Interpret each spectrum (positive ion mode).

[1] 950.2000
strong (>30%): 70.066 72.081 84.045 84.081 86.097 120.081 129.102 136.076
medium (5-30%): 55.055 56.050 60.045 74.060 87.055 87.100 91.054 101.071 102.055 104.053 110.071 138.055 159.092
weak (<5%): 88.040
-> Low-mass fragments fit 159.092 C10H11N2+, 136.076 C8H10NO+, 129.102 C6H13N2O+, 120.081 C8H10N+, 110.071 C5H8N3+, 102.055 C4H8NO2+, 101.071 C4H9N2O+, 91.054 C7H7+, 87.055 C3H7N2O+, 86.097 C5H12N+, 84.081 C5H10N+, 84.045 C4H6NO+, 74.060 C3H8NO+, 72.081 C4H10N+, 70.066 C4H8N+, 60.045 C2H6NO+, 56.050 C3H6N+, 55.055 C4H7+. Commonly read as 159.092 (tryptophan immonium), 136.076 (tyrosine immonium), 120.081 (phenylalanine immonium), though other structures fit. Retention time: 5.2 min.

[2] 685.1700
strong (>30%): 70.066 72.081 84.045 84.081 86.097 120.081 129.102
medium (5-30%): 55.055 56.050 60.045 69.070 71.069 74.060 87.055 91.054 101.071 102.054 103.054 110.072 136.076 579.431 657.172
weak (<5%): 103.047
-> Low-mass fragments fit 136.076 C8H10NO+, 129.102 C6H13N2O+, 120.081 C8H10N+, 110.072 C5H8N3+, 103.054 C8H7+, 101.071 C4H9N2O+, 91.054 C7H7+, 87.055 C3H7N2O+, 86.097 C5H12N+, 84.081 C5H10N+, 84.045 C4H6NO+, 74.060 C3H8NO+, 72.081 C4H10N+, 70.066 C4H8N+, 69.070 C5H9+, 60.045 C2H6NO+, 56.050 C3H6N+, 55.055 C4H7+. Commonly read as 136.076 (tyrosine immonium), 120.081 (phenylalanine immonium), 110.072 (histidine immonium), though other structures fit. Retention time: 5.4 min.

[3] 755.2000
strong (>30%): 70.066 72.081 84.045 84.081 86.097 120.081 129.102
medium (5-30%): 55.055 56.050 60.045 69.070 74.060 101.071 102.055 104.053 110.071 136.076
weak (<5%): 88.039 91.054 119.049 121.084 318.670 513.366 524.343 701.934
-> Low-mass fragments fit 136.076 C8H10NO+, 129.102 C6H13N2O+, 120.081 C8H10N+, 110.071 C5H8N3+, 102.055 C4H8NO2+, 101.071 C4H9N2O+, 86.097 C5H12N+, 84.081 C5H10N+, 84.045 C4H6NO+, 74.060 C3H8NO+, 72.081 C4H10N+, 70.066 C4H8N+, 69.070 C5H9+, 60.045 C2H6NO+, 56.050 C3H6N+, 55.055 C4H7+. Commonly read as 136.076 (tyrosine immonium), 120.081 (phenylalanine immonium), 110.071 (histidine immonium), though other structures fit. Retention time: 5.4 min.

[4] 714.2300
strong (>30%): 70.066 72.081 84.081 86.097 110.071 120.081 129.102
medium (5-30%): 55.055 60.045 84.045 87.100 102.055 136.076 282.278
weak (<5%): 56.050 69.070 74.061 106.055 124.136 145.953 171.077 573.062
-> Low-mass fragments fit 136.076 C8H10NO+, 120.081 C8H10N+, 110.071 C5H8N3+, 102.055 C4H8NO2+, 86.097 C5H12N+, 84.081 C5H10N+, 84.045 C4H6NO+, 72.081 C4H10N+, 70.066 C4H8N+, 60.045 C2H6NO+, 55.055 C4H7+. Commonly read as 136.076 (tyrosine immonium), 120.081 (phenylalanine immonium), 110.071 (histidine immonium), though other structures fit. Ranked ion formulas (unconfirmed): C37H36N3O12+ (score 0.13, explains 93%). Retention time: 5.9 min.

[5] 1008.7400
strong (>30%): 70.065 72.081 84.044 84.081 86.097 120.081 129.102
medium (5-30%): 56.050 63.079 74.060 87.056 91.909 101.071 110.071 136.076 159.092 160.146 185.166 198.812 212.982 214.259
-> Low-mass fragments fit 159.092 C10H11N2+, 136.076 C8H10NO+, 129.102 C6H13N2O+, 120.081 C8H10N+, 110.071 C5H8N3+, 101.071 C4H9N2O+, 87.056 C3H7N2O+, 86.097 C5H12N+, 84.081 C5H10N+, 84.044 C4H6NO+, 74.060 C3H8NO+, 72.081 C4H10N+, 70.065 C4H8N+, 56.050 C3H6N+. Commonly read as 120.081 (phenylalanine immonium), 110.071 (histidine immonium), 86.097 (leucine or isoleucine immonium), though other structures fit. Retention time: 5.9 min.

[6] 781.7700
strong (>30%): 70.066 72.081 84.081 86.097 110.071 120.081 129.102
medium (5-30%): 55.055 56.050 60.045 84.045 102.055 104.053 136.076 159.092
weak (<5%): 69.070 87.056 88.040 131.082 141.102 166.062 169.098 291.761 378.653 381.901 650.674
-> Low-mass fragments fit 159.092 C10H11N2+, 136.076 C8H10NO+, 129.102 C6H13N2O+, 120.081 C8H10N+, 110.071 C5H8N3+, 102.055 C4H8NO2+, 86.097 C5H12N+, 84.081 C5H10N+, 84.045 C4H6NO+, 72.081 C4H10N+, 70.066 C4H8N+, 60.045 C2H6NO+, 56.050 C3H6N+, 55.055 C4H7+. Commonly read as 136.076 (tyrosine immonium), 120.081 (phenylalanine immonium), 110.071 (histidine immonium), though other structures fit. Retention time: 6.0 min.

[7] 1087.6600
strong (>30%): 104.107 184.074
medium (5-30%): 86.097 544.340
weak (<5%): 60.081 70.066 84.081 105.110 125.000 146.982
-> Low-mass fragments fit 104.107 C5H14NO+, 86.097 C5H12N+. Commonly read as 104.107 (choline), though other structures fit. Retention time: 6.0 min.

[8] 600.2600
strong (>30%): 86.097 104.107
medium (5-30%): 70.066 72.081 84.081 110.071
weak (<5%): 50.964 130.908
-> Low-mass fragments fit 110.071 C5H8N3+, 104.107 C5H14NO+, 86.097 C5H12N+, 84.081 C5H10N+, 72.081 C4H10N+, 70.066 C4H8N+. Commonly read as 104.107 (choline), 86.097 (leucine or isoleucine immonium), though other structures fit. Ranked ion formulas (unconfirmed): C23H42N3O15+ (score 0.14, explains 87%). Retention time: 6.1 min.

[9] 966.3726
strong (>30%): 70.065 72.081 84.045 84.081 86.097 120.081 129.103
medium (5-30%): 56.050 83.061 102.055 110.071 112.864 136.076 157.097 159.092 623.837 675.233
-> Low-mass fragments fit 159.092 C10H11N2+, 157.097 C7H13N2O2+, 136.076 C8H10NO+, 129.103 C6H13N2O+, 120.081 C8H10N+, 110.071 C5H8N3+, 102.055 C4H8NO2+, 86.097 C5H12N+, 84.081 C5H10N+, 84.045 C4H6NO+, 83.061 C4H7N2+, 72.081 C4H10N+, 70.065 C4H8N+, 56.050 C3H6N+. Commonly read as 120.081 (phenylalanine immonium), 86.097 (leucine or isoleucine immonium), 84.081 (lysine or pipecolate immonium), though other structures fit. Retention time: 6.1 min.

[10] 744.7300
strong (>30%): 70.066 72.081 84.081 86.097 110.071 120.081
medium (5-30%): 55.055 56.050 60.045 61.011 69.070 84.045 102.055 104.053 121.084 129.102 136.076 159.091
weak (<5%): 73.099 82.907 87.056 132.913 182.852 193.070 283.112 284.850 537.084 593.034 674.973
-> Low-mass fragments fit 159.091 C10H11N2+, 136.076 C8H10NO+, 129.102 C6H13N2O+, 120.081 C8H10N+, 110.071 C5H8N3+, 102.055 C4H8NO2+, 86.097 C5H12N+, 84.081 C5H10N+, 84.045 C4H6NO+, 72.081 C4H10N+, 70.066 C4H8N+, 69.070 C5H9+, 60.045 C2H6NO+, 56.050 C3H6N+, 55.055 C4H7+. Commonly read as 136.076 (tyrosine immonium), 120.081 (phenylalanine immonium), 110.071 (histidine immonium), though other structures fit. Retention time: 6.2 min.

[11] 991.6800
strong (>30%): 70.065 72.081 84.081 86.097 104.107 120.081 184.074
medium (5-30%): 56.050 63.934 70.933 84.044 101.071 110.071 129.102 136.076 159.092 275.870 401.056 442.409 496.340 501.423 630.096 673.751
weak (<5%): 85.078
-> Low-mass fragments fit 159.092 C10H11N2+, 136.076 C8H10NO+, 120.081 C8H10N+, 110.071 C5H8N3+, 104.107 C5H14NO+, 101.071 C4H9N2O+, 86.097 C5H12N+, 84.081 C5H10N+, 84.044 C4H6NO+, 72.081 C4H10N+, 70.065 C4H8N+, 56.050 C3H6N+. Commonly read as 120.081 (phenylalanine immonium), 104.107 (choline), 84.081 (lysine or pipecolate immonium), though other structures fit. Retention time: 6.2 min.

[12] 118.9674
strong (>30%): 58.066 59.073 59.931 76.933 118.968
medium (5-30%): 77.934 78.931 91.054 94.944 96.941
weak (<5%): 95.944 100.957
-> Reads as inorganic or metal-containing ion. Retention time: 6.5 min.

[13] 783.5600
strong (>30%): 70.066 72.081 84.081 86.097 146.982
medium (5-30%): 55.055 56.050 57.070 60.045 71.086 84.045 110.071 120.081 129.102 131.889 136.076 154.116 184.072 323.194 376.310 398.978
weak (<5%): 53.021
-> Low-mass fragments fit 136.076 C8H10NO+, 129.102 C6H13N2O+, 120.081 C8H10N+, 110.071 C5H8N3+, 86.097 C5H12N+, 84.081 C5H10N+, 84.045 C4H6NO+, 72.081 C4H10N+, 71.086 C5H11+, 70.066 C4H8N+, 60.045 C2H6NO+, 57.070 C4H9+, 56.050 C3H6N+, 55.055 C4H7+. Commonly read as 120.081 (phenylalanine immonium), 110.071 (histidine immonium), 84.081 (lysine or pipecolate immonium), though other structures fit. Retention time: 6.6 min.

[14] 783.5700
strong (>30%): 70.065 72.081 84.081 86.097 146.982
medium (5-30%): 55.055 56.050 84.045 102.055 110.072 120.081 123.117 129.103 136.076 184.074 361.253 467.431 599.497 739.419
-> Low-mass fragments fit 136.076 C8H10NO+, 129.103 C6H13N2O+, 123.117 C9H15+, 120.081 C8H10N+, 110.072 C5H8N3+, 102.055 C4H8NO2+, 86.097 C5H12N+, 84.081 C5H10N+, 84.045 C4H6NO+, 72.081 C4H10N+, 70.065 C4H8N+, 56.050 C3H6N+, 55.055 C4H7+. Commonly read as 120.081 (phenylalanine immonium), 84.081 (lysine or pipecolate immonium), 84.045 (glutamate or glutamine fragment), though other structures fit. Retention time: 6.7 min.

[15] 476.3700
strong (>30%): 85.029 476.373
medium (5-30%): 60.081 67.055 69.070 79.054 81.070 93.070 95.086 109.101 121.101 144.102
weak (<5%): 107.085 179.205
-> Ranked ion formulas (unconfirmed): C24H50N3O6+ (score 0.67, explains 92%). Assuming C24H50N3O6+: main product ions: 144.102 C7H14NO2+, 121.101 C9H13+, 109.101 C8H13+, 95.086 C7H11+, 93.070 C7H9+, 85.029 C4H5O2+, 81.070 C6H9+, 79.054 C6H7+, 69.070 C5H9+, 67.055 C5H7+, 60.081 C3H10N+. Retention time: 6.9 min.

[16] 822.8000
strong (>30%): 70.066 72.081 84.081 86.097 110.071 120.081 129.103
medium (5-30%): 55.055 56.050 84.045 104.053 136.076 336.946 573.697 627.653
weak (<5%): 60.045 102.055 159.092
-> Low-mass fragments fit 136.076 C8H10NO+, 129.103 C6H13N2O+, 120.081 C8H10N+, 110.071 C5H8N3+, 86.097 C5H12N+, 84.081 C5H10N+, 84.045 C4H6NO+, 72.081 C4H10N+, 70.066 C4H8N+, 56.050 C3H6N+, 55.055 C4H7+. Commonly read as 136.076 (tyrosine immonium), 120.081 (phenylalanine immonium), 110.071 (histidine immonium), though other structures fit. Retention time: 6.9 min.

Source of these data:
Organism: Mus musculus
Mass spectrometer: Q Exactive
Preparation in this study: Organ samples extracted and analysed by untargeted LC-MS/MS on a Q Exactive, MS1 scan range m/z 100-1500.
Sex: female
Project: ABX 3D Mouse Plates 22-28
Accession: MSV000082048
